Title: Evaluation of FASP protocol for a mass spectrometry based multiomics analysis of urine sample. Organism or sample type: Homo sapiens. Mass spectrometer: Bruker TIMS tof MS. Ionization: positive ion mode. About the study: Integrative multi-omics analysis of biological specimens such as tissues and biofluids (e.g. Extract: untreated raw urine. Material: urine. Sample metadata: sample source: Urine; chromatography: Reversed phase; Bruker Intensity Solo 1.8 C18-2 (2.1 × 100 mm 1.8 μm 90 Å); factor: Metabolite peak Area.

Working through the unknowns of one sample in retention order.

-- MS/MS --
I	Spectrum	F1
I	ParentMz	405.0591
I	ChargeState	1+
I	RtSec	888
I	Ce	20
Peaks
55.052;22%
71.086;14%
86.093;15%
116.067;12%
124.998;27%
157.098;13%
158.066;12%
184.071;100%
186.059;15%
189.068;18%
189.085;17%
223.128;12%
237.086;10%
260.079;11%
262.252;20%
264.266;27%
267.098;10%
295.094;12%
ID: Low-mass fragments fit 71.086 C5H11+.

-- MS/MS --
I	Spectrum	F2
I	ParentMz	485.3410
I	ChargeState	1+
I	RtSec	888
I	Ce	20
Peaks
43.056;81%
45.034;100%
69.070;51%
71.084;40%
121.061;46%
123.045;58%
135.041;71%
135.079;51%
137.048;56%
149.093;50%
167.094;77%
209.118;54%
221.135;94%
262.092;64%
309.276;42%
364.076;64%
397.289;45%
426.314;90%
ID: Low-mass fragments fit 71.084 C5H11+, 69.070 C5H9+, 45.034 C2H5O+, 43.056 C3H7+.

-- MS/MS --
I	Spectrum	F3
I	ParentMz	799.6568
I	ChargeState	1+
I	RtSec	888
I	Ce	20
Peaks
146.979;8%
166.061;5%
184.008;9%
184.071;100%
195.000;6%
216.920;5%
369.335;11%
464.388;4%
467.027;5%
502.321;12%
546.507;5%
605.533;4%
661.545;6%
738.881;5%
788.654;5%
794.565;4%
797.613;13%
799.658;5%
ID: Likely the lipid SM 41:2;O2 (C46H91N2O6P, [M+H]+). A better scan would help confirm this.
Fragment ions: 166.061 = C5H13NO3P+; 184.071 = C5H15NO4P+; 502.321 = C26H49NO6P+; 661.545 = C38H78O6P+ (loss of C8H14N2); 799.658 = C46H92N2O6P+ (precursor)

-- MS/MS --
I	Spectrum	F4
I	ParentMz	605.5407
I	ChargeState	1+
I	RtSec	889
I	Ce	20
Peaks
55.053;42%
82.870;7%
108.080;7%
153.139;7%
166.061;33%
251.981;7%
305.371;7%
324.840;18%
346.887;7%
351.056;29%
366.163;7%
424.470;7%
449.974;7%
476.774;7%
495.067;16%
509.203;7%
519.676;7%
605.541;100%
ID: Low-mass fragments fit 153.139 C9H17N2+, 55.053 C4H7+.

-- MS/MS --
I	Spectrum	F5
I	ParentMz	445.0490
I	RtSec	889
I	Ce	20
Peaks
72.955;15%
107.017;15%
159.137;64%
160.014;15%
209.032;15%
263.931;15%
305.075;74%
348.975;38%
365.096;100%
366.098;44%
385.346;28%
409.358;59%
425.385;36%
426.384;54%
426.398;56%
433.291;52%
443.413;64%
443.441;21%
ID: Neutral losses: SO3 to 365.096. Ranked ion formulas (unconfirmed): C11H19N4O11P2+, score 0.21.

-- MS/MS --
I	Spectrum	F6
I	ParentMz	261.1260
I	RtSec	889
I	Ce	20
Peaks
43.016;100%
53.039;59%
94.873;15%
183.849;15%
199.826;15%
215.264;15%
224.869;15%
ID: Ranked ion formulas (unconfirmed): C19H17O+, score 0.62. Under C19H17O+: fragments: 53.039 C4H5+, 43.016 C2H3O+.

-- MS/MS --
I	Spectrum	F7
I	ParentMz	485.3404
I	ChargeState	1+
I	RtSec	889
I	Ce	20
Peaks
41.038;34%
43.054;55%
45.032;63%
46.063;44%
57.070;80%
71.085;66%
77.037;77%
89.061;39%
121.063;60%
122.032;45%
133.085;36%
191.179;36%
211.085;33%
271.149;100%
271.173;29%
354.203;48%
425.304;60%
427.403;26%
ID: Low-mass fragments fit 89.061 C4H9O2+, 71.085 C5H11+, 57.070 C4H9+, 46.063 C2H8N+, 45.032 C2H5O+, 43.054 C3H7+, 41.038 C3H5+. Possible markers: 89.061 (polyethylene glycol unit).

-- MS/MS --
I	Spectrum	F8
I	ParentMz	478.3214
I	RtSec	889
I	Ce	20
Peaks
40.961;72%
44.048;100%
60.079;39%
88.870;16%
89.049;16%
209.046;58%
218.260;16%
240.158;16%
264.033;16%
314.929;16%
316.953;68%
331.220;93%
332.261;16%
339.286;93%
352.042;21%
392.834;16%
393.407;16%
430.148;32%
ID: Neutral losses: C6H10O4 to 332.261. Low-mass fragments fit 60.079 C3H10N+, 44.048 C2H6N+. Ranked ion formulas (unconfirmed): C24H49NO6P+, score 0.08.

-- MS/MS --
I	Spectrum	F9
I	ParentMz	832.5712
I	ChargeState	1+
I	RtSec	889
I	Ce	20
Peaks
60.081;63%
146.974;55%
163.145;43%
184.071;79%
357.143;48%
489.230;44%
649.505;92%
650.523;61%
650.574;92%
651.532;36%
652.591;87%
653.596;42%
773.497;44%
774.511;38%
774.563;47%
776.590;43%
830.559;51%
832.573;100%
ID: Likely the lipid PC 38:4 (C46H84NO8P, [M+Na]+). Another ion of the same compound would help confirm this.
Fragment ions: 60.081 = C3H10N+; 773.497 = C43H75NaO8P+ (loss of C3H9N); 832.573 = C46H84NNaO8P+ (precursor)

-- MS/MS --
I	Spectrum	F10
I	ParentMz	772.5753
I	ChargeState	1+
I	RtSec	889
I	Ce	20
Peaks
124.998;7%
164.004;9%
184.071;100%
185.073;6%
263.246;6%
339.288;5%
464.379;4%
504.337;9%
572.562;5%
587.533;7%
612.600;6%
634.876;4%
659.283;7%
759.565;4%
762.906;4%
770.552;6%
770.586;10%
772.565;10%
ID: Likely formula C43H82NO8P ([M+H]+, ion C43H83NO8P+). Class: Glycerophospholipids.
Fragment ions: 124.998 = C2H6O4P+; 184.071 = C5H15NO4P+; 339.288 = C21H39O3+; 464.379 = C25H55NO4P+; 504.337 = C26H51NO6P+; 612.600 = C42H78NO+ (loss of CH5O7P)

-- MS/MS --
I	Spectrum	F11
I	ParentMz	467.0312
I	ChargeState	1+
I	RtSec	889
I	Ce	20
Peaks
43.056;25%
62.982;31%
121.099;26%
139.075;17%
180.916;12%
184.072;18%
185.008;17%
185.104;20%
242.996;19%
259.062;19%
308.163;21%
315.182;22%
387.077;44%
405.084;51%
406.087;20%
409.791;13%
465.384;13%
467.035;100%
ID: Neutral losses: SO3 to 387.077. Low-mass fragments fit 43.056 C3H7+.

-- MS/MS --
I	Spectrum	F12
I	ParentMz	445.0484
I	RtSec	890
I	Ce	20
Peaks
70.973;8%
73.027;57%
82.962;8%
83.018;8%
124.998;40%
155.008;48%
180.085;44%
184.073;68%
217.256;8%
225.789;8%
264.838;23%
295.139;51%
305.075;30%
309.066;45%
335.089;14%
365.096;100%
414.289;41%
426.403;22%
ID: Neutral losses: SO3 to 365.096. Low-mass fragments fit 73.027 C3H5O2+. Ranked ion formulas (unconfirmed): C20H17N2O6S2+, score 0.09.

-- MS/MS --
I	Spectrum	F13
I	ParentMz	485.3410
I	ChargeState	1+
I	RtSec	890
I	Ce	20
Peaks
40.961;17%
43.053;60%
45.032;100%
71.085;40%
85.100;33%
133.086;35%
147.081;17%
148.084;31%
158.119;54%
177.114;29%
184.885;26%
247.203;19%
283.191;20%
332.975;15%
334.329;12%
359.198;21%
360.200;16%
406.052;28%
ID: Low-mass fragments fit 85.100 C6H13+, 71.085 C5H11+, 45.032 C2H5O+, 43.053 C3H7+.

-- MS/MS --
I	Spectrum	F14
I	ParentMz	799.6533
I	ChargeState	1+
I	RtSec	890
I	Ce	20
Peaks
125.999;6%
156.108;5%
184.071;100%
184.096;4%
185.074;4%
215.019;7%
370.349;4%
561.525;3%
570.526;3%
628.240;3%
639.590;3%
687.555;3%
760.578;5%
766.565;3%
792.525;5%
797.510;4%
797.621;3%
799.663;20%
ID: Likely the lipid SM 41:2;O2 (C46H91N2O6P, [M+H]+). A better scan would help confirm this.
Fragment ions: 184.071 = C5H15NO4P+; 215.019 = C7H8N2O4P+; 799.663 = C46H92N2O6P+ (precursor)

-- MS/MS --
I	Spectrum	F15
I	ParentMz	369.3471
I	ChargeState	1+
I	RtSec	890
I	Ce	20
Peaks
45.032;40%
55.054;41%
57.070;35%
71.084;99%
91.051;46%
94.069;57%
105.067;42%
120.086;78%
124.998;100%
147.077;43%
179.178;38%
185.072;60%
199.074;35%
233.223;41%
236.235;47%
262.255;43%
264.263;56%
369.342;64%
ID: Low-mass fragments fit 71.084 C5H11+, 57.070 C4H9+, 55.054 C4H7+, 45.032 C2H5O+.

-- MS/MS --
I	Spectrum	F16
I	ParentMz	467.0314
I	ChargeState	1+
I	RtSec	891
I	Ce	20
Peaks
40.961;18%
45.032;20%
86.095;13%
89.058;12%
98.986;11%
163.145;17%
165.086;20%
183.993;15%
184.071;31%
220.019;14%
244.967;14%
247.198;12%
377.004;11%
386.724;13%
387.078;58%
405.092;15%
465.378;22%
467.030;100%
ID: Neutral losses: SO3 to 387.078. Low-mass fragments fit 89.058 C4H9O2+, 86.095 C5H12N+, 45.032 C2H5O+. Possible markers: 89.058 (polyethylene glycol unit).

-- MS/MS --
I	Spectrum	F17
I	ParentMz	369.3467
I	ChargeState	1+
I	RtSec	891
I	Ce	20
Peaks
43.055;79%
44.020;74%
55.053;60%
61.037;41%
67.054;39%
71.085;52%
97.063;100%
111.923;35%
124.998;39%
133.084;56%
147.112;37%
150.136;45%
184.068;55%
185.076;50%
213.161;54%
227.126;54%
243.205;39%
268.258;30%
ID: Ion formula probably C27H45+. A better scan would help confirm this. Much of the strong signal is not assigned to this ion.

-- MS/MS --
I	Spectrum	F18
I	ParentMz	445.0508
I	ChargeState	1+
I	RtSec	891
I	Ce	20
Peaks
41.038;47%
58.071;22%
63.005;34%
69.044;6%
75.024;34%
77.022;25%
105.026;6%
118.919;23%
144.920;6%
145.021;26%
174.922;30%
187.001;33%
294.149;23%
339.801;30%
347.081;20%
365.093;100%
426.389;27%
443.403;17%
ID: Low-mass fragments fit 77.022 C2H5O3+, 69.044 C3H5N2+, 41.038 C3H5+.

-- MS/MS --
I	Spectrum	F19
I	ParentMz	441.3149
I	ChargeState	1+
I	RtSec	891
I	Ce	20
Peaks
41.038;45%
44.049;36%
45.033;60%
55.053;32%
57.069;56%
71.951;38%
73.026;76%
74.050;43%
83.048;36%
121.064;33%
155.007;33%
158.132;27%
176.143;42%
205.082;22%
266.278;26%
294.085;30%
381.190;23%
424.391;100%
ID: Low-mass fragments fit 57.069 C4H9+, 55.053 C4H7+, 45.033 C2H5O+, 44.049 C2H6N+, 41.038 C3H5+.

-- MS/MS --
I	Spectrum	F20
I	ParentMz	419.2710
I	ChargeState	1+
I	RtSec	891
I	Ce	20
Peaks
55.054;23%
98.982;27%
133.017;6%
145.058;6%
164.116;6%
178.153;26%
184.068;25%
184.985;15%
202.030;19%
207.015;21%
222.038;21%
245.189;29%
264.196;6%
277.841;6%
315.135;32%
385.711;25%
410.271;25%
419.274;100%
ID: Low-mass fragments fit 145.058 C5H9N2O3+, 55.054 C4H7+.

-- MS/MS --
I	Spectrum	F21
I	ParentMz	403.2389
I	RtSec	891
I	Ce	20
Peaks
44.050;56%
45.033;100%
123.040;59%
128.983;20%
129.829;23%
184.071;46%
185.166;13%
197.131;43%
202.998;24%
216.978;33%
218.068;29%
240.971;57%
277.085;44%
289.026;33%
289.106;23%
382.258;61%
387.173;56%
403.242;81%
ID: Low-mass fragments fit 45.033 C2H5O+, 44.050 C2H6N+.

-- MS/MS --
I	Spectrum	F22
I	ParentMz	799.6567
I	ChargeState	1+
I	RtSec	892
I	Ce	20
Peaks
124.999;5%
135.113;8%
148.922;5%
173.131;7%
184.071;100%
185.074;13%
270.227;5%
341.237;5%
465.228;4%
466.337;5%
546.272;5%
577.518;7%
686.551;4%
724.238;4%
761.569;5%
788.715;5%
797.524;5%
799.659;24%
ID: Likely the lipid SM 41:2;O2 (C46H91N2O6P, [M+H]+). A better scan would help confirm this.
Fragment ions: 135.113 = C5H15N2O2+; 173.131 = C13H17+; 184.071 = C5H15NO4P+; 799.659 = C46H92N2O6P+ (precursor)

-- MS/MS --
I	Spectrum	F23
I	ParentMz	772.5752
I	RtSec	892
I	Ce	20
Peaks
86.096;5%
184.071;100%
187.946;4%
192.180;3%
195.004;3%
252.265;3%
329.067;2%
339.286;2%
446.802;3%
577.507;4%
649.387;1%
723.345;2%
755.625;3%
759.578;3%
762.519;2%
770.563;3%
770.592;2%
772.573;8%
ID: Likely formula C43H82NO8P ([M+H]+, ion C43H83NO8P+). Class: Glycerophospholipids.
Fragment ions: 86.096 = C5H12N+; 184.071 = C5H15NO4P+; 772.573 = C43H83NO8P+ (precursor)

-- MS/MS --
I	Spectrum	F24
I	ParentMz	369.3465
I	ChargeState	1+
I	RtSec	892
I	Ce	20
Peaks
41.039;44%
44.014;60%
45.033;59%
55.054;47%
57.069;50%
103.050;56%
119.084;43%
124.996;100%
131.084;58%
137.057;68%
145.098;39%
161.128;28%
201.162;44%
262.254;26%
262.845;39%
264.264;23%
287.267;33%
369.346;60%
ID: Ion formula probably C27H45+. A better scan would help confirm this. Much of the strong signal is not assigned to this ion.

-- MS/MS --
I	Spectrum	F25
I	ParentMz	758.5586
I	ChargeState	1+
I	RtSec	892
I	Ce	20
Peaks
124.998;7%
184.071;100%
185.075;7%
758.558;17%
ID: Likely the lipid PC 34:2 (C42H80NO8P, [M+H]+). A better scan would help confirm this.
Fragment ions: 124.998 = C2H6O4P+; 184.071 = C5H15NO4P+; 758.558 = C42H81NO8P+ (precursor)
